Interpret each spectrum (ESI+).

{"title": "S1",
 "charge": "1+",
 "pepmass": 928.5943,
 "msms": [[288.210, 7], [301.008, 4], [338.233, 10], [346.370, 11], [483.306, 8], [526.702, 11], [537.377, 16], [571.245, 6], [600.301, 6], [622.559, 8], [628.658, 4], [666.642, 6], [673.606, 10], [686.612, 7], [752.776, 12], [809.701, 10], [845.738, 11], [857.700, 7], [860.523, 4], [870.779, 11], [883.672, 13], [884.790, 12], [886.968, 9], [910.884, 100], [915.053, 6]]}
Best ion formula, uncertain: C49H87NO13P+. Much of the strong signal is not assigned to this ion. RT 16.8 min.

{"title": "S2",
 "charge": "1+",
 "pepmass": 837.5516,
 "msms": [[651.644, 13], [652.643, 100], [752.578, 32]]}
Best ion formula, uncertain: C46H79NO10P+. What was isolated is the M+1 isotope of that ion. RT 16.9 min.

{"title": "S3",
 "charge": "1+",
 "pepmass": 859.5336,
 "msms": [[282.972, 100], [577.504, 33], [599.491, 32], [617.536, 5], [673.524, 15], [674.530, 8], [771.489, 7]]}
Best ion formula, uncertain: C43H81NaO13P+. A better scan would help confirm this. RT 17.0 min.

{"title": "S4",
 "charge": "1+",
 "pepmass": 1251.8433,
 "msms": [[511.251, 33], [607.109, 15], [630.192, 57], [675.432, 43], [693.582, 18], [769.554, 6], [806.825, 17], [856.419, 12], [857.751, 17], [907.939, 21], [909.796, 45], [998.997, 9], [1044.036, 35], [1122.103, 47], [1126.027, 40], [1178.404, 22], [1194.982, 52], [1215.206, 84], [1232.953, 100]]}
Best ion formula, uncertain: C63H112N12NaO12+. This ion alone may not settle the call. Much of the strong signal is not assigned to this ion. RT 17.0 min.

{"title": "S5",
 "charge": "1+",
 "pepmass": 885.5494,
 "msms": [[282.983, 100, "C5H9NaO10P+"], [603.505, 39], [625.581, 50, "C39H77O5+"], [643.581, 6]]}
Probably PI 36:2, C45H83O13P, as [M+Na]+. A better scan would help confirm this. (p = 0.72). RT 17.1 min.

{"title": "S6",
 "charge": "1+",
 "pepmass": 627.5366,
 "msms": [[91.055, 22, "C7H7+"], [93.070, 16, "C7H9+"], [95.086, 41, "C7H11+"], [97.065, 5, "C6H9O+"], [97.102, 15, "C7H13+"], [105.070, 18, "C8H9+"], [107.086, 11, "C8H11+"], [109.102, 24, "C8H13+"], [111.117, 8, "C8H15+"], [117.070, 8, "C9H9+"], [119.086, 26, "C9H11+"], [121.102, 11, "C9H13+"], [123.081, 4, "C8H11O+"], [123.117, 12, "C9H15+"], [131.086, 9, "C10H11+"], [133.102, 20, "C10H13+"], [135.118, 6, "C10H15+"], [137.133, 6, "C10H17+"], [145.102, 6, "C11H13+"], [147.118, 9, "C11H15+"], [157.102, 5, "C12H13+"], [161.133, 6, "C12H17+"], [171.118, 5, "C13H15+"], [175.149, 5, "C13H19+"], [203.180, 23, "C15H23+"], [267.270, 8, "C18H35O+"], [269.228, 7, "C20H29+"], [339.291, 4, "C21H39O3+"], [341.306, 100, "C21H41O3+"], [395.317, 11, "C24H43O4+"], [627.537, 47, "precursor"]]}
Best ion formula, uncertain: C41H71O4+. RT 17.1 min.

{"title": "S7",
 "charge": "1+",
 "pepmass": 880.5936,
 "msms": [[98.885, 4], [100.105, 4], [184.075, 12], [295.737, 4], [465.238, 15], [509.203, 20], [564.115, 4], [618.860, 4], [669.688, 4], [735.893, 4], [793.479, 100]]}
Best ion formula, uncertain: C45H87NO13P+. A better scan would help confirm this. RT 17.1 min.

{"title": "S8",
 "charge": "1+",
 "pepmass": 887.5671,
 "msms": [[283.014, 41], [283.981, 10], [285.050, 7], [341.390, 7], [343.296, 5], [603.454, 6], [604.560, 11], [605.544, 13], [626.602, 13, "C43H78O2+•"], [627.548, 100, "C38H76O4P+"]]}
Probably PI 38:4, C47H83O13P, as [M+H]+. A better scan would help confirm this. (p = 0.71). RT 17.1 min.

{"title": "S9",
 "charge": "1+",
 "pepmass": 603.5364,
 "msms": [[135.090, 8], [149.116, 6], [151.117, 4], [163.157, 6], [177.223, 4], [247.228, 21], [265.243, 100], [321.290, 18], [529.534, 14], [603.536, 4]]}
Ion formula C39H71O4+; adduct and structure open. A better scan would help confirm this. Much of the strong signal is not assigned to this ion. RT 17.2 min.

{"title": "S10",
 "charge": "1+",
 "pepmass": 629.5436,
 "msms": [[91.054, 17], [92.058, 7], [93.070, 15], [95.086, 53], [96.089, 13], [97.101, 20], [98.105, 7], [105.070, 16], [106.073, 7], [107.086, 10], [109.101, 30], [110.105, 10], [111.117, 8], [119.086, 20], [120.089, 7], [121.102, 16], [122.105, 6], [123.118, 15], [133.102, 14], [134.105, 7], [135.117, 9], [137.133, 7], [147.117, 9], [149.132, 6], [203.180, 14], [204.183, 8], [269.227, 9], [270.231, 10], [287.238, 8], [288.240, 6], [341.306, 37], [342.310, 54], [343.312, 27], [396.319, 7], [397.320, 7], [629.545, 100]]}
By mass alone: 147.117 C11H15+, 137.133 C10H17+, 135.117 C10H15+, 133.102 C10H13+, 123.118 C9H15+, 121.102 C9H13+, 119.086 C9H11+, 111.117 C8H15+, 109.101 C8H13+, 107.086 C8H11+, 105.070 C8H9+, 97.101 C7H13+, 95.086 C7H11+, 93.070 C7H9+, 91.054 C7H7+. Commonly read as 91.054 (benzyl or tropylium), though other structures fit. No formula scored well. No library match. RT 17.3 min.

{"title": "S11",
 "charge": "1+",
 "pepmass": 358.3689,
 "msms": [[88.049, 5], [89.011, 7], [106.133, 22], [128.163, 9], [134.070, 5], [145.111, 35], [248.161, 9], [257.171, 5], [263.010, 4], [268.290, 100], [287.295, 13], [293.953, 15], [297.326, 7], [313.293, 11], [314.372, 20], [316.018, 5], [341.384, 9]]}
Best ion formula, uncertain: C22H48NO2+. RT 17.4 min.

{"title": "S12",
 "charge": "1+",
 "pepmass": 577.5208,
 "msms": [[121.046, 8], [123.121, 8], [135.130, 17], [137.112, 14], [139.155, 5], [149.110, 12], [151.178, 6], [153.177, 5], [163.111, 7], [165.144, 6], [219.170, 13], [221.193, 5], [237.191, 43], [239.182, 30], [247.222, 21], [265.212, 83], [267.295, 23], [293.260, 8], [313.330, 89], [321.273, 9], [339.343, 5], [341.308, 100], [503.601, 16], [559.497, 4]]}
Best ion formula, uncertain: C37H69O4+. A better scan would help confirm this. Much of the strong signal is not assigned to this ion. RT 17.4 min.

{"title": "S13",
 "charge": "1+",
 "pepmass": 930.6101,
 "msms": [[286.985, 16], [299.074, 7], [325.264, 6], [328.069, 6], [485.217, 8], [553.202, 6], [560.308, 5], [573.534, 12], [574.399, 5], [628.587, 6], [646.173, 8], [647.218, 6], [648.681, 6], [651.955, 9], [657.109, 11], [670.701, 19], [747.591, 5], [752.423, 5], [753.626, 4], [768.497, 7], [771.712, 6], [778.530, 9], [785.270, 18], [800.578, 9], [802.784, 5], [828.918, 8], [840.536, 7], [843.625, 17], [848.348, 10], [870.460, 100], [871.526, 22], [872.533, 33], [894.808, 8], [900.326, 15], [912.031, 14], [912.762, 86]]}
Best ion formula, uncertain: C49H89NO13P+. Much of the strong signal is not assigned to this ion. RT 17.4 min.

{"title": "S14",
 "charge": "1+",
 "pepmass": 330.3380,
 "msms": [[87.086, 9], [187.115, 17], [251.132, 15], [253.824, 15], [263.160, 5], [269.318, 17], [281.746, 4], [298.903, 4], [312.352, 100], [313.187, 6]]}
Best ion formula, uncertain: C20H44NO2+. Much of the strong signal is not assigned to this ion. RT 17.5 min.

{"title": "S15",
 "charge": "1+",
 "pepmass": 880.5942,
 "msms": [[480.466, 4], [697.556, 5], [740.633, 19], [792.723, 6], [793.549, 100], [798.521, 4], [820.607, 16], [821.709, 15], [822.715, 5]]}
Best ion formula, uncertain: C45H87NO13P+. RT 17.5 min.

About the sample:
Sample origin: Homo sapiens
Instrument: LTQ Orbitrap Velos
Strain: HEK293T
Treatment: viral protein orf9c plasmid
Material: cells
Time: 48 h
Dataset: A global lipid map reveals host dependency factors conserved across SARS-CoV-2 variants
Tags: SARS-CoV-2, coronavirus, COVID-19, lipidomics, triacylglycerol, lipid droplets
